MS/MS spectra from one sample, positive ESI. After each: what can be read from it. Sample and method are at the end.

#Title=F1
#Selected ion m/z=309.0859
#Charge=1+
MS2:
	263.0809 | 100% = C16H11N2O2+ (CH2O2 lost)
	263.1083 | 4%
	264.0840 | 11%
	281.0917 | 44% = C16H13N2O3+ (CO lost)
	309.0861 | 94% = C17H13N2O4+ (precursor)
Result: [M+H]+ of C17H12N2O4, probably Flazin, O=C(O)c1cc2c([nH]c3ccccc32)c(-c2ccc(CO)o2)n1. Confidence 0.74. Elutes at 3.8 min.
Chance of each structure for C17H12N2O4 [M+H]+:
- Flazin, O=C(O)c1cc2c([nH]c3ccccc32)c(-c2ccc(CO)o2)n1, p=74%
- something else, p=26%

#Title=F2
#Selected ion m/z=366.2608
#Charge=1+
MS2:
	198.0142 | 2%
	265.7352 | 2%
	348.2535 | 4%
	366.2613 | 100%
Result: Best ion formula, uncertain: C19H37NNaO4+. This scan alone may not settle the call. Elutes at 3.9 min.

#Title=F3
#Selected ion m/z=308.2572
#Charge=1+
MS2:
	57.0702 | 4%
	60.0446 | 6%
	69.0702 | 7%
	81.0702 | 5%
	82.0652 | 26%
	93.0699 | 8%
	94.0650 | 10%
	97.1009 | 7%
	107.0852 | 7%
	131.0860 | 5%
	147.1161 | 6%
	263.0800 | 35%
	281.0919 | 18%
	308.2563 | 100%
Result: Fragments with one fitting formula: 147.1161 C11H15+, 107.0852 C8H11+, 97.1009 C7H13+, 94.0650 C6H8N+, 93.0699 C7H9+, 82.0652 C5H8N+, 81.0702 C6H9+, 69.0702 C5H9+, 60.0446 C2H6NO+, 57.0702 C4H9+. No confident formula. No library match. Elutes at 3.9 min.

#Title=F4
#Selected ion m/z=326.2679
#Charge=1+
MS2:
	57.0701 | 8% = C4H9+
	82.0653 | 35% = C5H8N+
	83.0855 | 11% = C6H11+
	93.0697 | 14% = C7H9+
	94.0650 | 16% = C6H8N+
	97.1014 | 14% = C7H13+
	145.1020 | 9%
	147.8086 | 9%
	202.0836 | 100%
	308.2569 | 82% = C19H34NO2+ (H2O lost)
	326.2690 | 10% = C19H36NO3+ (precursor)
Result: Ion C19H36NO3+, likely [M+H]+ of C19H35NO3; structure open. Confidence 0.71. Elutes at 3.9 min.
Chance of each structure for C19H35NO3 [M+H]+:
- Fluvirucinin C2, CCC1CCCC(O)(CC)CCCNC(=O)C(CC)C(=O)CC1, p=13%
- something else, p=87%

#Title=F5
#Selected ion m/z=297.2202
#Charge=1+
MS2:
	81.0698 | 13% = C6H9+
	93.0693 | 9% = C7H9+
	95.0852 | 7% = C7H11+
	105.0700 | 10% = C8H9+ (C13H20O lost)
	109.1010 | 9% = C8H13+ (C13H16O lost)
	119.0855 | 8% = C9H11+ (C12H18O lost)
	159.1157 | 9% = C12H15+ (C9H14O lost)
	175.1117 | 15% = C12H15O+ (C9H14 lost)
	185.1327 | 11% = C14H17+ (C7H12O lost)
	225.1672 | 8%
	232.9273 | 33%
	250.9386 | 14%
	279.2094 | 15% = C21H27+ (H2O lost)
	297.2202 | 100% = C21H29O+ (precursor)
Result: Best ion formula, uncertain: C21H29O+. Confidence 0.76. Elutes at 4.0 min.
Chance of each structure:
- Alfaxalone, CC(=O)C1CCC2C3CCC4CC(O)CCC4(C)C3C(=O)CC12C as [M+H-2H2O]+, p=23%
- C#CC1(O)CCC2C3CCC4=CCCCC4C3C(=C)CC21C as [M+H]+, p=8%
- CC(=O)C1=CCC2C3CC=C4C=CCCC4(C)C3CCC12C as [M+H]+, p=5%
- 16-Dehydropregnenolone, CC(=O)C1=CCC2C3CC=C4CC(O)CCC4(C)C3CCC12C as [M+H-H2O]+, p=4%
- C=CC1=CCC2C3CC=C4CC(=O)CCC4(C)C3CCC12C as [M+H]+, p=4%
- something else, p=56%

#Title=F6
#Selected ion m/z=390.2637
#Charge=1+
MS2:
	142.8207 | 3%
	159.1162 | 3% = C12H15+
	221.8776 | 3%
	272.2005 | 20% = C18H26NO+ (C5H10O3 lost)
	290.2122 | 3% = C18H28NO2+ (C5H8O2 lost)
	359.1378 | 3%
	361.2860 | 5%
	371.2600 | 4%
	390.2641 | 100% = C23H36NO4+ (precursor)
Result: Best ion formula, uncertain: C23H36NO4+. Confidence 0.81. Elutes at 4.2 min.

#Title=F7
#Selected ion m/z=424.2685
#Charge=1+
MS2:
	81.0698 | 19% = C6H9+
	84.0808 | 45% = C5H10N+
	93.0699 | 7% = C7H9+
	95.0856 | 8% = C7H11+
	96.0443 | 100% = C5H6NO+
	107.0855 | 8% = C8H11+
	111.0807 | 6% = C7H11O+
	119.0854 | 16% = C9H11+
	121.1006 | 8% = C9H13+
	159.1167 | 7% = C12H15+
	171.1165 | 7% = C13H15+
	175.1488 | 6% = C13H19+
	187.1475 | 8% = C14H19+
	424.2693 | 86% = C23H38NO6+ (precursor)
Result: Best ion formula, uncertain: C23H38NO6+. Confidence 0.52. Elutes at 4.3 min.

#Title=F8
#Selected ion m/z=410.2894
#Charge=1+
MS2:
	81.0699 | 6% = C6H9+
	87.9315 | 4%
	95.0857 | 5% = C7H11+
	96.0444 | 97% = C5H6NO+
	107.0858 | 4% = C8H11+
	391.3466 | 4%
	410.2920 | 100% = C23H40NO5+ (precursor)
Result: Ion formula C23H40NO5+; adduct and structure open. This scan alone may not settle the call. Confidence 0.97. Elutes at 4.4 min.

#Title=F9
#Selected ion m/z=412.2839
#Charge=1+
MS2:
	76.0394 | 60% = C2H6NO2+
	81.0703 | 31% = C6H9+
	145.1014 | 14% = C11H13+
	158.0816 | 41% = C7H12NO3+
	159.1176 | 14%
	173.1325 | 13% = C13H17+
	199.1481 | 14% = C15H19+
	209.1334 | 36%
	213.1639 | 26% = C16H21+ (C10H17NO3 lost)
	225.1650 | 23%
	227.1434 | 27% = C16H19O+ (C10H19NO2 lost)
	319.2421 | 38% = C24H31+ (C2H7NO3 lost)
	337.2515 | 100% = C24H33O+ (C2H5NO2 lost)
	412.2847 | 85% = C26H38NO3+ (precursor)
Result: Ion C26H38NO3+, likely [M+H-2H2O]+ of C26H41NO5; structure open. Class: Steroids and steroid derivatives. Confidence 0.88. Elutes at 4.5 min.

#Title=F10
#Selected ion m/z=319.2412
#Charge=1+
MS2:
	81.0699 | 5% = C6H9+
	95.0854 | 6% = C7H11+
	107.0853 | 5% = C8H11+
	109.1012 | 5% = C8H13+
	121.1011 | 5% = C9H13+ (C15H18 lost)
	159.1168 | 11% = C12H15+ (C12H16 lost)
	173.1328 | 5% = C13H17+ (C11H14 lost)
	195.1170 | 5% = C15H15+ (C9H16 lost)
	209.1324 | 13% = C16H17+ (C8H14 lost)
	211.1476 | 9% = C16H19+ (C8H12 lost)
	223.1479 | 16% = C17H19+ (C7H12 lost)
	237.1638 | 8% = C18H21+ (C6H10 lost)
	263.1787 | 14% = C20H23+ (C4H8 lost)
	319.2415 | 100% = C24H31+ (precursor)
Result: Best ion formula, uncertain: C24H31+. Confidence 0.77. Elutes at 4.5 min.

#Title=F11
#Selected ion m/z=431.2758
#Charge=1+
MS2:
	76.0396 | 10%
	81.0700 | 9% = C6H9+
	93.0699 | 4% = C7H9+
	95.0853 | 4% = C7H11+
	109.1009 | 4% = C8H13+
	121.1010 | 4% = C9H13+
	147.1163 | 5% = C11H15+
	159.1169 | 3% = C12H15+
	161.1320 | 11% = C12H17+
	175.1480 | 3% = C13H19+
	177.1278 | 3% = C12H17O+
	339.2687 | 10% = C24H35O+ (H5NaO4 lost)
	414.2983 | 15%
	431.2755 | 100% = C24H40NaO5+ (precursor)
Result: Best ion formula, uncertain: C24H40NaO5+. Confidence 0.89. Elutes at 4.6 min.
Chance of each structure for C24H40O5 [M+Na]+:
- cholic acid, CC(CCC(=O)O)C1CCC2C3C(O)CC4CC(O)CCC4(C)C3CC(O)C12C, p=17%
- avicholic acid, CC(CCC(=O)O)C1C(O)CC2C3C(O)CC4CC(O)CCC4(C)C3CCC21C, p=9%
- 6a,12a-Dihydroxylithocholic acid, CC(CCC(=O)O)C1CCC2C3CC(O)C4CC(O)CCC4(C)C3CC(O)C12C, p=9%
- CC(C(=O)OCCO)C1CCC2C3C(O)CC4CC(O)CCC4(C)C3CCC12C, p=8%
- Muricholic acid, CC(CCC(=O)O)C1CCC2C3C(O)C(O)C4CC(O)CCC4(C)C3CCC12C, p=7%
- something else, p=50%

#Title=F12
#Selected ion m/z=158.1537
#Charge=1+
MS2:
	57.0703 | 11% = C4H9+ (C5H11NO lost)
	76.9334 | 2%
	102.0912 | 40% = C5H12NO+ (C4H8 lost)
	103.0945 | 2%
	117.9596 | 5%
	131.0852 | 2%
	158.1538 | 100% = C9H20NO+ (precursor)
Result: Ion C9H20NO+, likely [M+H]+ of C9H19NO; structure open. This scan alone may not settle the call. Confidence 0.92. Elutes at 4.6 min.

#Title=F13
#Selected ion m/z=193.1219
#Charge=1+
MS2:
	58.0655 | 26%
	70.9419 | 4%
	91.0540 | 5% = C7H7+ (C5H10O2 lost)
	105.0696 | 23% = C8H9+ (C4H8O2 lost)
	111.9682 | 32%
	119.0854 | 100% = C9H11+ (C3H6O2 lost)
	129.9786 | 12%
	133.1010 | 6% = C10H13+ (C2H4O2 lost)
	135.0439 | 88% = C8H7O2+ (C4H10 lost)
	147.1166 | 89% = C11H15+ (CH2O2 lost)
	175.1108 | 5% = C12H15O+ (H2O lost)
	175.1476 | 13%
	193.1218 | 16% = C12H17O2+ (precursor)
Result: Ion C12H17O2+, likely [M+H]+ of C12H16O2; structure open. Confidence 0.88. Elutes at 4.6 min.

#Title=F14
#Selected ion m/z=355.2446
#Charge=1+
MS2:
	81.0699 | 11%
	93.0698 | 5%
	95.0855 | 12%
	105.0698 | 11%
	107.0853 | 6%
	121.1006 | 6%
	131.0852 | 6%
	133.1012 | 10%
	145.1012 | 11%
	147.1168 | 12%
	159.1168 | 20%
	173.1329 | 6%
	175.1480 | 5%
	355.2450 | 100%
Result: Fragments with one fitting formula: 173.1329 C13H17+, 159.1168 C12H15+, 147.1168 C11H15+, 145.1012 C11H13+, 133.1012 C10H13+, 131.0852 C10H11+, 121.1006 C9H13+, 107.0853 C8H11+, 105.0698 C8H9+, 95.0855 C7H11+, 93.0698 C7H9+, 81.0699 C6H9+. Ranked ion formulas (unconfirmed): C24H35S+, score 0.09. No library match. Elutes at 4.6 min.

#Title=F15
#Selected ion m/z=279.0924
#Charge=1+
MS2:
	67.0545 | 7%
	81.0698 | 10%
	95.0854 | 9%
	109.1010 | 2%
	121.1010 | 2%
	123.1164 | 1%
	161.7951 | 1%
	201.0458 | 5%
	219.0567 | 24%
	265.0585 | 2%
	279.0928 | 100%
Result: Ion formula C18H16OP+; adduct and structure open. Elutes at 4.8 min.

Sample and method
Sample origin: Rattus norvegicus
Mass spectrometer: Q Exactive
Extract: 50% MeOH
Material: cecum
Setting: site MI
Method: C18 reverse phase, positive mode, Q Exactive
Dataset: CMI - SEED - Cecum Metabolomics
